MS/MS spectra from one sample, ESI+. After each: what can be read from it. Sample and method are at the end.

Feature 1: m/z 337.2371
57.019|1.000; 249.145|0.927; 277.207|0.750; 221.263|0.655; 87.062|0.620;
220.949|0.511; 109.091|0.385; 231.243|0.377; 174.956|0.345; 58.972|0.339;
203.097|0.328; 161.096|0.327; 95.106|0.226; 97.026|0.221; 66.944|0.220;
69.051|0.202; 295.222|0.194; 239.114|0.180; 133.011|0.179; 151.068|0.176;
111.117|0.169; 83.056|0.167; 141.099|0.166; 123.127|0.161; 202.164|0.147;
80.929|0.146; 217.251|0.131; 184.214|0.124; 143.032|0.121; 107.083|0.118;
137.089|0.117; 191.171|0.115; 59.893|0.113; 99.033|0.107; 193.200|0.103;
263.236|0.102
Best ion formula, uncertain: C20H33O4+. Some main peaks are unassigned, so the spectrum may be mixed. Observed at 45.8 min.

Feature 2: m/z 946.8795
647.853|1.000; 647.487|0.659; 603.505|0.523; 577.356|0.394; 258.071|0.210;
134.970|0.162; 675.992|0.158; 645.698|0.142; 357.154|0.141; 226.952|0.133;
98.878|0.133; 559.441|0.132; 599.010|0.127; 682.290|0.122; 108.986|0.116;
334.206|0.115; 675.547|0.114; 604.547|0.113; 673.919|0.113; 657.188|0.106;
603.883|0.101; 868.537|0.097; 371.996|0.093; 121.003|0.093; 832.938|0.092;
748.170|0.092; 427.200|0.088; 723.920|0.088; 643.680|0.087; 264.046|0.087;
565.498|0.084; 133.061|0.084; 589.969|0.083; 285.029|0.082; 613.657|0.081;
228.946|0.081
Best ion formula, uncertain: C60H116NO6+. Some main peaks are unassigned, so the spectrum may be mixed. Observed at 45.8 min.

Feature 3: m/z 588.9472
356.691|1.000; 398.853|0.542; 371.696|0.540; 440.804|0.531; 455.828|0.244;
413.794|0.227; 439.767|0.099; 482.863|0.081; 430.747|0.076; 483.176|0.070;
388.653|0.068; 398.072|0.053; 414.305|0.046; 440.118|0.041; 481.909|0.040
Reads as inorganic or metal-containing ion. Observed at 45.8 min.

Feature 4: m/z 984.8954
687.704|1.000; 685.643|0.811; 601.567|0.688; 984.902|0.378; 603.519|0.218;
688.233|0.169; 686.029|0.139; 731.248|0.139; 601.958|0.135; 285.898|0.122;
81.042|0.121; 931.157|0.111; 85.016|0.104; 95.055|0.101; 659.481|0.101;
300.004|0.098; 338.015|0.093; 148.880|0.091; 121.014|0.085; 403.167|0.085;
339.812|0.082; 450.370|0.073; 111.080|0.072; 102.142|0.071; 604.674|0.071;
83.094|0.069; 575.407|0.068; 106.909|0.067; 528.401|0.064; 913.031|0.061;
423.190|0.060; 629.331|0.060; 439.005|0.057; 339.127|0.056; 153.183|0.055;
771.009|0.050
Best ion formula, uncertain: C63H118NO6+. Observed at 45.8 min.

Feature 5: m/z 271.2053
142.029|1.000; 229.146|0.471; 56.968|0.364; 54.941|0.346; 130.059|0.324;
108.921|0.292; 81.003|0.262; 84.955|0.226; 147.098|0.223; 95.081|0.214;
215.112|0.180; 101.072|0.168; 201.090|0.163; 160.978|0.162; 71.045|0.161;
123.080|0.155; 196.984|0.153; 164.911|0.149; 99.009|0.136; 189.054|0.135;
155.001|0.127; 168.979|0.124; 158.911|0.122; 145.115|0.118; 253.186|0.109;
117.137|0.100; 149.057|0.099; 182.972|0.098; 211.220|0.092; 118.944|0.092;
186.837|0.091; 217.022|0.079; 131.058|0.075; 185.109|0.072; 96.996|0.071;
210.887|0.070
Unknown. Observed at 45.8 min.

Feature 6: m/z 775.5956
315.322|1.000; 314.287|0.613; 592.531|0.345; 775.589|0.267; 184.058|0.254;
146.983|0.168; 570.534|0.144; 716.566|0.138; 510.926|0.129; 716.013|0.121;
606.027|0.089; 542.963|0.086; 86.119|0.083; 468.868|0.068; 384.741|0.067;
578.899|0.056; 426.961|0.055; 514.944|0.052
Best ion formula, uncertain: C42H84N2O8P+. Observed at 45.8 min.

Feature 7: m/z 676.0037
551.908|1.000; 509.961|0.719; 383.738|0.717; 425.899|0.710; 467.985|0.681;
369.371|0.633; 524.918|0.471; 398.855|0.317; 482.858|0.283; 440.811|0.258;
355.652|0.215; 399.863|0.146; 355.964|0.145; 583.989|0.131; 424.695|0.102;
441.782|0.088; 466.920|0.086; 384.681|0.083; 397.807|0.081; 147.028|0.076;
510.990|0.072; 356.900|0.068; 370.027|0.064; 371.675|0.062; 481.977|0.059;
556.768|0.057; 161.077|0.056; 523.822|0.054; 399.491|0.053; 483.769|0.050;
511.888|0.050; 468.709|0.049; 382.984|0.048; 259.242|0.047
Reads as inorganic or metal-containing ion. Observed at 45.8 min.

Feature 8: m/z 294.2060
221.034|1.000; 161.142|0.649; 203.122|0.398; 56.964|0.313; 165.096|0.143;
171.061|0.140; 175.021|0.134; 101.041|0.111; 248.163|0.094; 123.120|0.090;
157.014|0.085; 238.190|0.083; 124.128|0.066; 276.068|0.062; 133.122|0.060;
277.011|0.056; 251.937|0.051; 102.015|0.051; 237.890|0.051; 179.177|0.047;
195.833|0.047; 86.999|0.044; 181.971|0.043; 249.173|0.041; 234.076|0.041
Best ion formula, uncertain: C17H28NO3+. A better scan would help confirm this. Some main peaks are unassigned, so the spectrum may be mixed. Observed at 45.8 min.

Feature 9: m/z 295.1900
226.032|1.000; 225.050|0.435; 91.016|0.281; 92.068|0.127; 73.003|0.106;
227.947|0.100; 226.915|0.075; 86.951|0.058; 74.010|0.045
Reads as siloxane background ion. A better scan would help confirm this. Observed at 45.8 min.

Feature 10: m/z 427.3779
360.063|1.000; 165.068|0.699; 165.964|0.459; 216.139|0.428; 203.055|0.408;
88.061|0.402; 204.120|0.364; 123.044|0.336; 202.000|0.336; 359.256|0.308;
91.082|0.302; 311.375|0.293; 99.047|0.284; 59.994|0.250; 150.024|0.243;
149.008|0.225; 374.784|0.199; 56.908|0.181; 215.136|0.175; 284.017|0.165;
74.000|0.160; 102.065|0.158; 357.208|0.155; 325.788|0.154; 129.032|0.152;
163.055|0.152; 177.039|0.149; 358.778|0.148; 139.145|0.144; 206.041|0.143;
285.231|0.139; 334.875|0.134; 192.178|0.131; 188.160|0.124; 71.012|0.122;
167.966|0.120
Ion formula C26H51O4+; adduct and structure open. A better scan would help confirm this. Some main peaks are unassigned, so the spectrum may be mixed. Observed at 45.8 min.

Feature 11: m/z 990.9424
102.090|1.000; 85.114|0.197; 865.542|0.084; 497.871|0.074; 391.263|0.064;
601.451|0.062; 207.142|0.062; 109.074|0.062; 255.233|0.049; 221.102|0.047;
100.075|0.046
Best ion formula, uncertain: C63H124NO6+. Observed at 45.8 min.

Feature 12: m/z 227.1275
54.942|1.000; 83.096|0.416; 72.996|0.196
Best ion formula, uncertain: C12H19O4+. A better scan would help confirm this. Some main peaks are unassigned, so the spectrum may be mixed. Observed at 45.8 min.

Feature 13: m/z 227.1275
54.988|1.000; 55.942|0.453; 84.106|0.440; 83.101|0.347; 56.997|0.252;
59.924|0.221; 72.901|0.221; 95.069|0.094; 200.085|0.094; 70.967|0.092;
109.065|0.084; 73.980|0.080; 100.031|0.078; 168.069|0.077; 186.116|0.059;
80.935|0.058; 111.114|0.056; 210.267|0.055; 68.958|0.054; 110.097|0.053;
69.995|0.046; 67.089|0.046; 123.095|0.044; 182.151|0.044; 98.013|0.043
Best ion formula, uncertain: C12H19O4+. A better scan would help confirm this. Some main peaks are unassigned, so the spectrum may be mixed. Observed at 45.8 min.

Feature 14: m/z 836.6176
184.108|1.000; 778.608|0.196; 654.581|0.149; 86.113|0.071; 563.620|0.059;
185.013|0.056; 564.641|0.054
A weak lead: PC 40:5, C48H86NO8P, [M+H]+. Observed at 45.8 min.
Peak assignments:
564.641 = C39H82N+
654.581 = C43H76NO3+ loss of C5H11O5P
778.608 = C46H85NO6P+ loss of C2H2O2

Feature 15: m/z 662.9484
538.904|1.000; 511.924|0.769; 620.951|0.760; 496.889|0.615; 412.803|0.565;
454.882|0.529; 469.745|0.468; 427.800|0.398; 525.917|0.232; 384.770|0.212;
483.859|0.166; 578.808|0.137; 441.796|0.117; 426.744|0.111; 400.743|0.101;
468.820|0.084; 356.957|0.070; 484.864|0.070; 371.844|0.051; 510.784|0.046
Reads as inorganic or metal-containing ion. Observed at 45.8 min.

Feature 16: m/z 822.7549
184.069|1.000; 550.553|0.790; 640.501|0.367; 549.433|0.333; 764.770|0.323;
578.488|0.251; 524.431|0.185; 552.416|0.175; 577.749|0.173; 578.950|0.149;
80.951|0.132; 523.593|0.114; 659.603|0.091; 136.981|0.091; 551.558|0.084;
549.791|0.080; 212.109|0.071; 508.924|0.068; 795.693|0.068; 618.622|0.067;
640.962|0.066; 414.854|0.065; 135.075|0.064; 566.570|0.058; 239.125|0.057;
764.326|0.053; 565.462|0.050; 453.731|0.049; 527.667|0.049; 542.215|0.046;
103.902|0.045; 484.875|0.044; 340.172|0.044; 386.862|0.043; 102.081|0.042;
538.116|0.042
Best ion formula, uncertain: C51H100NO6+. Some main peaks are unassigned, so the spectrum may be mixed. Observed at 45.8 min.

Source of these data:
Sample origin: Homo sapiens
MS platform: Orbitrap Eclipse
Preparation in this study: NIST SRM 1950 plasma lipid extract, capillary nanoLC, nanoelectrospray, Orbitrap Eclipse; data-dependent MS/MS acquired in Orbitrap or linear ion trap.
Method: MS/MS in quadrupole linear ion trap
Material: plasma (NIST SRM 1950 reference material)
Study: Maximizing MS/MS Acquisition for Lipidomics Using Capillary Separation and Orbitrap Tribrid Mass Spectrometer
Tags: lipidomics, nanoLC, tribrid instrument
